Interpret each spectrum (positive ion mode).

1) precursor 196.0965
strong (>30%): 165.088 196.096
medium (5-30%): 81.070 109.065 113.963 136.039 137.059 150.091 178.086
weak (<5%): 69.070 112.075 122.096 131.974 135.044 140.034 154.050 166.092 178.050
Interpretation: The ion is C10H14NO3+. Retention time: 91 s.
Peak assignments: 69.070 = C5H9+ | 81.070 = C6H9+ | 109.065 = C7H9O+ | 112.075 = C6H10NO+ | 122.096 = C8H12N+ | 135.044 = C8H7O2+ | 136.039 = C7H6NO2+ | 137.059 = C8H9O2+ | 140.034 = C6H6NO3+ | 150.091 = C9H12NO+ | 154.050 = C7H8NO3+ | 178.086 = C10H12NO2+ | 196.096 = precursor

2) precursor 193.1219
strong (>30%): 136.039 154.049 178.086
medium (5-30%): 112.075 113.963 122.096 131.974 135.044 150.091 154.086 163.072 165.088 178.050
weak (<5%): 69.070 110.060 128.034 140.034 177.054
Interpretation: Ion formula probably C12H17O2+. Possibly formed in the source. Much of the strong signal is not assigned to this ion. Retention time: 68 s.

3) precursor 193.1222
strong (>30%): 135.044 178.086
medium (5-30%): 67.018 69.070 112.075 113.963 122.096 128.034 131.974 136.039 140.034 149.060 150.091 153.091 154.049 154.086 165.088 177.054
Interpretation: Ion formula probably C12H17O2+. Much of the strong signal is not assigned to this ion. Retention time: 116 s.

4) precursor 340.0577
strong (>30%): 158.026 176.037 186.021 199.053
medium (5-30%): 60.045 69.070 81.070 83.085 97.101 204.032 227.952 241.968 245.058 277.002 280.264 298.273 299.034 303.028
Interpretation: Likely iron adduct ion: FeC14H20O6+. Retention time: 94 s.

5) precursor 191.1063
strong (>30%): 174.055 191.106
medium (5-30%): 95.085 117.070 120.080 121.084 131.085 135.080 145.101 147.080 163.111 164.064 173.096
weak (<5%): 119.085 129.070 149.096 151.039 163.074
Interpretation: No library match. Formula: undetermined. Mass differences fit H2O to 173.096, CO to 163.111, CH2O2 to 145.101, C2H4O2 to 131.085. Small ions: 163.111 C11H15O+, 149.096 C10H13O+, 145.101 C11H13+, 135.080 C9H11O+, 131.085 C10H11+, 129.070 C10H9+, 120.080 C8H10N+, 119.085 C9H11+, 117.070 C9H9+, 95.085 C7H11+. Possible markers: 120.080 (phenylalanine immonium). Retention time: 170 s.

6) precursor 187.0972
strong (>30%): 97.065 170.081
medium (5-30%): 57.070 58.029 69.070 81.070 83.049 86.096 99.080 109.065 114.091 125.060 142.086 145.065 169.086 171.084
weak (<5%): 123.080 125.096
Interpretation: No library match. Formula: undetermined. Small ions: 125.060 C7H9O2+, 109.065 C7H9O+, 99.080 C6H11O+, 97.065 C6H9O+, 83.049 C5H7O+, 81.070 C6H9+, 69.070 C5H9+, 57.070 C4H9+. Retention time: 75 s.

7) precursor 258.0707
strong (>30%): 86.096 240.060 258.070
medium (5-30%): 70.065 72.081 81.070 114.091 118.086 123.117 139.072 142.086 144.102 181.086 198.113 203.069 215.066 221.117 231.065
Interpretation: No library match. Ranked ion formulas (unconfirmed): C12H17ClNOS+ 0.31; C9H12N3O6+ 0.23; C11H17NO2PS+ 0.09. Mass differences fit H2O to 240.060, HNCO to 215.066. Small ions: 72.081 C4H10N+, 70.065 C4H8N+. Possible markers: 70.065 (proline immonium). Retention time: 192 s.

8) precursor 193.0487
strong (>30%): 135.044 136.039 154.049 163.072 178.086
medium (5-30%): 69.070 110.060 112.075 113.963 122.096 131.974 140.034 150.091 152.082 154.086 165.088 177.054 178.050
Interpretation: Ion formula probably C10H9O4+. A better scan would help confirm this. Much of the strong signal is not assigned to this ion. Retention time: 60 s.

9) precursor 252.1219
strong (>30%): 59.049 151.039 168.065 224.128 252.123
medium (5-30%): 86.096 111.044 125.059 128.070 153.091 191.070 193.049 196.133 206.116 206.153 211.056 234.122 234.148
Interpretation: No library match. Ranked ion formulas (unconfirmed): C13H18NO4+ 0.73. If right, neutral C13H17NO4, [M+H]+. If C13H18NO4+: main product ions: 224.128 C12H18NO3+, 196.133 C11H18NO2+, 193.049 C10H9O4+, 191.070 C11H11O3+, 168.065 C8H10NO3+, 153.091 C9H13O2+, 151.039 C8H7O3+, 128.070 C6H10NO2+, 125.059 C7H9O2+, 111.044 C6H7O2+, 86.096 C5H12N+, 59.049 C3H7O+. Mass differences fit CO to 224.128, CH2O2 to 206.116, C3H9N to 193.049. Retention time: 196 s.

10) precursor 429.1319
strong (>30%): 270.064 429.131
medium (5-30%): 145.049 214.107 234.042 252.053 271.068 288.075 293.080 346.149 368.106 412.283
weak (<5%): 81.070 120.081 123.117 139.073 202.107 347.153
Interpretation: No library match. Ranked ion formulas (unconfirmed): C18H25N2O8S+ 0.67. If right, neutral C18H24N2O8S, [M+H]+. If C18H25N2O8S+: fragments: 293.080 C10H17N2O6S+, 288.075 C8H18NO8S+, 270.064 C8H16NO7S+, 252.053 C8H14NO6S+, 234.042 C8H12NO5S+, 214.107 C10H16NO4+, 145.049 C6H9O4+, 123.117 C9H15+. Retention time: 190 s.

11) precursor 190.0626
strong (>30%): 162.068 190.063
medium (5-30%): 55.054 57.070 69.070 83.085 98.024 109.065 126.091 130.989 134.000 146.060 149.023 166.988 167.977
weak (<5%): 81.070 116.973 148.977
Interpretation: Likely formula C8H12ClNO2 ([M+H]+, ion C8H13ClNO2+). Retention time: 42 s.
Peak assignments: 55.054 = C4H7+ | 57.070 = C4H9+ | 69.070 = C5H9+ | 81.070 = C6H9+ | 83.085 = C6H11+ | 98.024 = C4H4NO2+ | 109.065 = C7H9O+ | 116.973 = C4H2ClO2+ | 126.091 = C7H12NO+ | 130.989 = C5H4ClO2+ | 134.000 = C4H5ClNO2+ | 162.068 = C7H13ClNO+ | 190.063 = precursor

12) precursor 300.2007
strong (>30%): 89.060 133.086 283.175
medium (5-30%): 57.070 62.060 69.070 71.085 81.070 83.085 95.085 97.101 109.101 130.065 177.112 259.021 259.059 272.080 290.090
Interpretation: Ion formula probably C12H30NO7+. Retention time: 88 s.
Ranked candidates for C12H26O7 [M+NH4]+: Hexaethylene glycol, OCCOCCOCCOCCOCCOCCO (0.35) | COC(COCCOCCOCC(OC)OC)OC (0.03) | other (0.62)
Peak assignments: 57.070 = C4H9+ | 69.070 = C5H9+ | 71.085 = C5H11+ | 81.070 = C6H9+ | 83.085 = C6H11+ | 89.060 = C4H9O2+ | 95.085 = C7H11+ | 97.101 = C7H13+ | 109.101 = C8H13+ | 133.086 = C6H13O3+ | 283.175 = C12H27O7+

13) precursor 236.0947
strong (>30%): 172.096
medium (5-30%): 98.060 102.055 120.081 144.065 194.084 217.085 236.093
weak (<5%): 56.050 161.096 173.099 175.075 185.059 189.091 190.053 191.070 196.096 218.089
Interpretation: Likely formula C9H17NO4S ([M+H]+, ion C9H18NO4S+). Class: Carboxylic acids and derivatives. Retention time: 37 s.
Ranked candidates for C9H17NO4S [M+H]+: CCOC(=O)C(CCS(C)=O)NC(C)=O (in silico) (0.15) | CSCCC(NC(C)=O)C(=O)OCCO (in silico) (0.04) | other (0.81)
Peak assignments: 98.060 = C5H8NO+ | 102.055 = C4H8NO2+ | 120.081 = C8H10N+ | 144.065 = C6H10NO3+ | 172.096 = C8H14NO3+ | 194.084 = C7H16NO3S+ | 236.093 = precursor

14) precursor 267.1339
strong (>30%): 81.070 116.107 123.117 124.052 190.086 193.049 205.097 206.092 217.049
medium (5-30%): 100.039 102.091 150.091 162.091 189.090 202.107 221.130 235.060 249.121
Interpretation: Ion formula probably C13H19N2O4+. A better scan would help confirm this. Retention time: 187 s.
Peak assignments: 81.070 = C6H9+ | 100.039 = C4H6NO2+ | 102.091 = C5H12NO+ | 116.107 = C6H14NO+ | 123.117 = C9H15+ | 124.052 = C7H8O2+• | 150.091 = C9H12NO+ | 162.091 = C10H12NO+ | 189.090 = C12H13O2+ | 190.086 = C11H12NO2+ | 193.049 = C10H9O4+ | 202.107 = C9H16NO4+ | 205.097 = C11H13N2O2+

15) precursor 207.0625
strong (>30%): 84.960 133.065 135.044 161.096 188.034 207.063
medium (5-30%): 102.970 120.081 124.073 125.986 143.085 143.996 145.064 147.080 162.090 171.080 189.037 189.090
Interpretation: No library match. Formula: undetermined. Retention time: 132 s.

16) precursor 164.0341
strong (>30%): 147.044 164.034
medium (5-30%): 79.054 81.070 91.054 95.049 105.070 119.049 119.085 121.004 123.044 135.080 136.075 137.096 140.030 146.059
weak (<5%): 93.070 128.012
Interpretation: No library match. Formula: undetermined. Mass differences fit 2 H2O to 128.012. Retention time: 104 s.

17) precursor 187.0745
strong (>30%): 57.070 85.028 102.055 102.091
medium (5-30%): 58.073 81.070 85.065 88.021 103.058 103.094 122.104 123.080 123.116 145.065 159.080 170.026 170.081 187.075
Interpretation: Ion formula probably C12H11O2+. Retention time: 112 s.

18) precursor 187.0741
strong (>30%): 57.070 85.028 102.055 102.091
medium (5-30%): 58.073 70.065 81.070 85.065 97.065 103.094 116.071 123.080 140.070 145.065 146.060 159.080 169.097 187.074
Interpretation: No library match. Formula: undetermined. Mass differences fit C2H2O to 145.065. Small ions: 123.080 C8H11O+, 97.065 C6H9O+, 85.065 C5H9O+, 85.028 C4H5O2+, 81.070 C6H9+, 70.065 C4H8N+, 57.070 C4H9+. Possible markers: 70.065 (proline immonium). Retention time: 43 s.

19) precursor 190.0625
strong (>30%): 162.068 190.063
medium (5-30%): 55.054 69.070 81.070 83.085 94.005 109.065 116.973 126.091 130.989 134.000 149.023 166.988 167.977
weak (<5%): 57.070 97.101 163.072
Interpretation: Likely formula C8H12ClNO2 ([M+H]+, ion C8H13ClNO2+). Retention time: 121 s.
Peak assignments: 55.054 = C4H7+ | 57.070 = C4H9+ | 69.070 = C5H9+ | 81.070 = C6H9+ | 83.085 = C6H11+ | 94.005 = C2H5ClNO+ | 97.101 = C7H13+ | 109.065 = C7H9O+ | 116.973 = C4H2ClO2+ | 126.091 = C7H12NO+ | 130.989 = C5H4ClO2+ | 134.000 = C4H5ClNO2+ | 162.068 = C7H13ClNO+ | 190.063 = precursor

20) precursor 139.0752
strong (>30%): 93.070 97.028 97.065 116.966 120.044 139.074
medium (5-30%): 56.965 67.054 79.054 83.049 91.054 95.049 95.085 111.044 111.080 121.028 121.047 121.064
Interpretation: The ion is C8H11O2+. Retention time: 91 s.
Peak assignments: 67.054 = C5H7+ | 79.054 = C6H7+ | 83.049 = C5H7O+ | 91.054 = C7H7+ | 93.070 = C7H9+ | 95.049 = C6H7O+ | 95.085 = C7H11+ | 97.028 = C5H5O2+ | 97.065 = C6H9O+ | 111.044 = C6H7O2+ | 111.080 = C7H11O+ | 121.064 = C8H9O+ | 139.074 = precursor

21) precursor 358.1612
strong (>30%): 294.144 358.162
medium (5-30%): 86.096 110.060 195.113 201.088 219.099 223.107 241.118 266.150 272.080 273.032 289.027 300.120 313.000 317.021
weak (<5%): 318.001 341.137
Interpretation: Likely formula C18H25NO5 ([M+Na]+, ion C18H25NNaO5+). A better scan would help confirm this. Retention time: 183 s.
Peak assignments: 86.096 = C5H12N+ | 110.060 = C6H8NO+ | 201.088 = C11H14NaO2+ | 219.099 = C11H16NaO3+ | 266.150 = C15H22O4+• | 300.120 = C15H19NNaO4+ | 358.162 = precursor

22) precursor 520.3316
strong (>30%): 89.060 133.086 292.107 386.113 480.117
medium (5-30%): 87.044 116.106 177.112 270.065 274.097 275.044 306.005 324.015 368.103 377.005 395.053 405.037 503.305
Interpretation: [M+NH4]+ of C22H46O12, probably undecaethylene glycol, OCCOCCOCCOCCOCCOCCOCCOCCOCCOCCOCCO. Much of the strong signal is not assigned to this ion. Retention time: 188 s.

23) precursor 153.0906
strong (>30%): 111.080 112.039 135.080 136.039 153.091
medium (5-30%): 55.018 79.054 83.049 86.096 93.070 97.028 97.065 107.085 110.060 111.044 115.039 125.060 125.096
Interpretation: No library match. Formula: undetermined. Mass differences fit H2O to 135.080, CO to 125.096, C2H2O to 111.080, C3H6 to 111.044. Small ions: 135.080 C9H11O+, 125.096 C8H13O+, 125.060 C7H9O2+, 111.080 C7H11O+, 111.044 C6H7O2+, 110.060 C6H8NO+, 107.085 C8H11+, 97.065 C6H9O+, 97.028 C5H5O2+, 93.070 C7H9+, 83.049 C5H7O+, 79.054 C6H7+, 55.018 C3H3O+. Retention time: 190 s.

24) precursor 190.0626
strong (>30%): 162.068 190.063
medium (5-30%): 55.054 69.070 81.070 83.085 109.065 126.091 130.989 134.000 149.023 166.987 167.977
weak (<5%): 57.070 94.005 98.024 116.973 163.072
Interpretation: Likely formula C8H12ClNO2 ([M+H]+, ion C8H13ClNO2+). Retention time: 79 s.
Peak assignments: 55.054 = C4H7+ | 57.070 = C4H9+ | 69.070 = C5H9+ | 81.070 = C6H9+ | 83.085 = C6H11+ | 94.005 = C2H5ClNO+ | 98.024 = C4H4NO2+ | 109.065 = C7H9O+ | 116.973 = C4H2ClO2+ | 126.091 = C7H12NO+ | 130.989 = C5H4ClO2+ | 134.000 = C4H5ClNO2+ | 162.068 = C7H13ClNO+ | 190.063 = precursor

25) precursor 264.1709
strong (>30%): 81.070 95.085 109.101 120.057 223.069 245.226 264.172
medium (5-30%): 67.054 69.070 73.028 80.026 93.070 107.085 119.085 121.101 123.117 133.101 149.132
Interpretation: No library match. Formula: undetermined. Small ions: 149.132 C11H17+, 133.101 C10H13+, 123.117 C9H15+, 119.085 C9H11+, 109.101 C8H13+, 107.085 C8H11+, 95.085 C7H11+, 93.070 C7H9+, 81.070 C6H9+, 73.028 C3H5O2+, 69.070 C5H9+, 67.054 C5H7+. Retention time: 40 s.

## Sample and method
Species: Alternaria
Instrument: Q Exactive
Extract: ethyl acetate
Material: fungal culture extract
Time: 3 weeks
Method: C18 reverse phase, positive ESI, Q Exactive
Project: Chemical and Genetic Fungal Diversity
Repository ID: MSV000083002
